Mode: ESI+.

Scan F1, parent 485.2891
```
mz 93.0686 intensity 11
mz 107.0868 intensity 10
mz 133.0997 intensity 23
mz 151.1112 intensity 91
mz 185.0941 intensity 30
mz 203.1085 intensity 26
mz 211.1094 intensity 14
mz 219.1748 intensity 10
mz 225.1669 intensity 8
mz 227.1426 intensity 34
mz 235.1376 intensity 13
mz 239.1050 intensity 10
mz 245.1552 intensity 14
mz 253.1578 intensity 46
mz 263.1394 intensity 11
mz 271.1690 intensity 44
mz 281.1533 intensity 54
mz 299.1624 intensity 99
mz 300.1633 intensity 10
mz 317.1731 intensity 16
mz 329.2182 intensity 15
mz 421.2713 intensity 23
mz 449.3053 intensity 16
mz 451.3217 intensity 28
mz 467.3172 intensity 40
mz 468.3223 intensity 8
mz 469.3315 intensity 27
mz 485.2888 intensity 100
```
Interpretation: C29H41O6+; most likely C29H40O6 as [M+H]+. No structure assigned. (p = 0.72). Elutes at 9.7 min.
Peak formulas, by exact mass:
- m/z 93.0686 C7H9+
- m/z 151.1112 C10H15O+
- m/z 185.0941 C13H13O+
- m/z 227.1426 C16H19O+
- m/z 239.1050 C16H15O2+
- m/z 253.1578 C18H21O+
- m/z 271.1690 C18H23O2+
- m/z 281.1533 C19H21O2+
- m/z 299.1624 C19H23O3+
- m/z 317.1731 C19H25O4+
- m/z 421.2713 C28H37O3+
- m/z 485.2888 precursor

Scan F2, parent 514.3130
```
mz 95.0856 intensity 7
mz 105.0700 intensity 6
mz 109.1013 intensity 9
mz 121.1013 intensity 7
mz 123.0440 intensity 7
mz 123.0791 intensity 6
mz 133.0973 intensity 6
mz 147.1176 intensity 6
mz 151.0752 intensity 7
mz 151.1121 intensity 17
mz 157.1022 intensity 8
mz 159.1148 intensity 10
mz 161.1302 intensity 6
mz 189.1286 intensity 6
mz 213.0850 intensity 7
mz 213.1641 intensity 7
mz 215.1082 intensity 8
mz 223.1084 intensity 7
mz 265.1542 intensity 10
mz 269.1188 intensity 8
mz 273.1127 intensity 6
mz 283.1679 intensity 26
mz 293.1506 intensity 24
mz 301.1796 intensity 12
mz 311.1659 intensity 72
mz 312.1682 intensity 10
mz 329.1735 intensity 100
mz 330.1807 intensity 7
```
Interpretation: By mass alone: 123.0440 C7H7O2+, 109.1013 C8H13+, 105.0700 C8H9+, 95.0856 C7H11+. Formula: undetermined. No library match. Elutes at 9.8 min.

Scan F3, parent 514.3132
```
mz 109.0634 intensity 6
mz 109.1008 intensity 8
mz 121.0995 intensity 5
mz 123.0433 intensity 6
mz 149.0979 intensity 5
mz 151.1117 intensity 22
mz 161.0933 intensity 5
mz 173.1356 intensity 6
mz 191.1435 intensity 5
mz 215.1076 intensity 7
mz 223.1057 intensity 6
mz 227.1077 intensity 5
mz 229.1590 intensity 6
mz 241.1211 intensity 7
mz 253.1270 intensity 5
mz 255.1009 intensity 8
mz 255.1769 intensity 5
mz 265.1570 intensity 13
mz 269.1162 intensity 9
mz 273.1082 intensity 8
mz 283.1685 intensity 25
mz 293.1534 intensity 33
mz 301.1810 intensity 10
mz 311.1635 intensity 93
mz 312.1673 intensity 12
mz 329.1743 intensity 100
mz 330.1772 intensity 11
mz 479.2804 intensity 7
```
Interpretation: By mass alone: 151.1117 C10H15O+, 109.1008 C8H13+. Formula: undetermined. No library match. Elutes at 9.7 min.

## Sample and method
Organism: Euphorbia myrsinites
Mass spectrometer: Maxis II q-TOF
Preparation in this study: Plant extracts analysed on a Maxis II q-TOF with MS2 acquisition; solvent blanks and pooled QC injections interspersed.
Dataset: Various plant parts
